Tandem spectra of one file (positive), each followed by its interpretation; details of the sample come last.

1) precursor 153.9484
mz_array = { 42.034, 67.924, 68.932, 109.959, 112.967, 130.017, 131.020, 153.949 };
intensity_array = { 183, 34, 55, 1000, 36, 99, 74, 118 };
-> Likely inorganic or metal-containing ion.

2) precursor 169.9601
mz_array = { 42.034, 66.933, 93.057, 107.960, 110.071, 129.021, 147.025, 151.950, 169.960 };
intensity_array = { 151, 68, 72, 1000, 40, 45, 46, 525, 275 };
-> Likely inorganic or metal-containing ion.

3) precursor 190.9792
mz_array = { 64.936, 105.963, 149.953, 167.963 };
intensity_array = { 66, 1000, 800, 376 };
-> Likely inorganic or metal-containing ion.

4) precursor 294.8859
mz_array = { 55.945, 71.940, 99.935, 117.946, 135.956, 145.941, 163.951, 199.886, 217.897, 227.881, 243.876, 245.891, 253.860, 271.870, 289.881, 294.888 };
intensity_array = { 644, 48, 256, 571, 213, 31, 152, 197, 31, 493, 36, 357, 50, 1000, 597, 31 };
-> Likely inorganic or metal-containing ion.

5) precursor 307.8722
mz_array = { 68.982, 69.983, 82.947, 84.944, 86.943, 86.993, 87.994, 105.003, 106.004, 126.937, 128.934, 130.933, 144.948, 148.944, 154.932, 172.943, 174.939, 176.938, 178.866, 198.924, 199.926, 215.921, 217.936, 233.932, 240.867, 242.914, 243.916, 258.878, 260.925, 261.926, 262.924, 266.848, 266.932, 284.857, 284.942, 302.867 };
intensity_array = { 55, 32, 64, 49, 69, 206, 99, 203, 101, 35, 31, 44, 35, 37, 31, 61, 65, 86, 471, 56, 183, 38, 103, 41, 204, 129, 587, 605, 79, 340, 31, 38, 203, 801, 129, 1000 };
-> Likely inorganic or metal-containing ion.

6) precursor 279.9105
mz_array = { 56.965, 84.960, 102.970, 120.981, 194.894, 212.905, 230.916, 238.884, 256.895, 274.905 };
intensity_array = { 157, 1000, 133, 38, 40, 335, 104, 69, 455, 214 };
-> Likely inorganic or metal-containing ion.

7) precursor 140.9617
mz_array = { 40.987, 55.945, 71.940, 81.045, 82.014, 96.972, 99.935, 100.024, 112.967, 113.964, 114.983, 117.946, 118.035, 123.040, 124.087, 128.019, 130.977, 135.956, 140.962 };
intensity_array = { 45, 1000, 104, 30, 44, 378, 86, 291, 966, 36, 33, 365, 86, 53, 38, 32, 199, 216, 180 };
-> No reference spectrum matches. Formula: undetermined. Precursor loses CO to 112.967, CO2 to 96.972.

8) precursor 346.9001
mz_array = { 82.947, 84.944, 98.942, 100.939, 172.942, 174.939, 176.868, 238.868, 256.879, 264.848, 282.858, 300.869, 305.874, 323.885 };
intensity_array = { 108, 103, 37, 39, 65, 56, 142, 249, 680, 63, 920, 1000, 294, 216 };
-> Likely inorganic or metal-containing ion.

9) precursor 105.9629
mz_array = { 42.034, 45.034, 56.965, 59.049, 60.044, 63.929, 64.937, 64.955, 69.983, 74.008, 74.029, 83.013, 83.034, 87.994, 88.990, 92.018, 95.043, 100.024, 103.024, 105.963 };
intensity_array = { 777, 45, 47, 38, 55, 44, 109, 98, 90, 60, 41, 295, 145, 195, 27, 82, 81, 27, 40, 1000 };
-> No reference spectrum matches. Formula: undetermined.

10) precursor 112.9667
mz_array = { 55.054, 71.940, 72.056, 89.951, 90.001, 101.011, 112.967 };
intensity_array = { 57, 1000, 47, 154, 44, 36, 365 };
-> Likely inorganic or metal-containing ion.

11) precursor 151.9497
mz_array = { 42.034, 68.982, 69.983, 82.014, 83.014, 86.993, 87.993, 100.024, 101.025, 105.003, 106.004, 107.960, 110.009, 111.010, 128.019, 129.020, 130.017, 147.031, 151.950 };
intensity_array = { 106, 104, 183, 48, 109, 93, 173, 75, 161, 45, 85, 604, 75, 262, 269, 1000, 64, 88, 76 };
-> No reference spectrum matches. Formula: undetermined. Precursor loses CO2 to 107.960.

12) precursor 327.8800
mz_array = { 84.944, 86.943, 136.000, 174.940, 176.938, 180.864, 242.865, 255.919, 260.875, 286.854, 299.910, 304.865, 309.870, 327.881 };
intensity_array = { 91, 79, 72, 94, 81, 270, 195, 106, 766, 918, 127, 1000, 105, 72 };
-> Likely inorganic or metal-containing ion.

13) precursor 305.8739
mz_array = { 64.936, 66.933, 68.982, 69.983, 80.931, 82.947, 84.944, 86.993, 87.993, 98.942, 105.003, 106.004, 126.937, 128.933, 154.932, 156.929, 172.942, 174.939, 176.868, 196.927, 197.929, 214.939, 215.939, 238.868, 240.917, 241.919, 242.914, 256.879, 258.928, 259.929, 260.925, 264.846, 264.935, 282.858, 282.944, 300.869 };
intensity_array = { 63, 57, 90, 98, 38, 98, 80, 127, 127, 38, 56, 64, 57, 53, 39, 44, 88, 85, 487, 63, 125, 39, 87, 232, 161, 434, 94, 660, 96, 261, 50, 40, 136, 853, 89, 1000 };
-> Likely inorganic or metal-containing ion.

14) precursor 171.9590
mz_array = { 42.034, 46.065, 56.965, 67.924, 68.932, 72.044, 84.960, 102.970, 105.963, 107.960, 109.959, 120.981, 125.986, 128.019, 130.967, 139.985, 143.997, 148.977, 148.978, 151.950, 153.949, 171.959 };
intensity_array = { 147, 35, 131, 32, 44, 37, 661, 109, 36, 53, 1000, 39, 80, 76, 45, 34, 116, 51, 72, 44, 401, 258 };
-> Likely inorganic or metal-containing ion.

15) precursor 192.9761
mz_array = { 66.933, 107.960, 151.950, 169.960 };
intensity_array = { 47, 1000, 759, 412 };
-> Probably not a sample metabolite as such: calcium adduct ion, CaC3H4N3O3Na+.

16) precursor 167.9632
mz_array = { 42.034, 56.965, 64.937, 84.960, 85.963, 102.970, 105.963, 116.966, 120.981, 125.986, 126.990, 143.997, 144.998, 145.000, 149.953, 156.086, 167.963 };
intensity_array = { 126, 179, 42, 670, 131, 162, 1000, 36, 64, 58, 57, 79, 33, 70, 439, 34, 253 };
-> Likely inorganic or metal-containing ion.
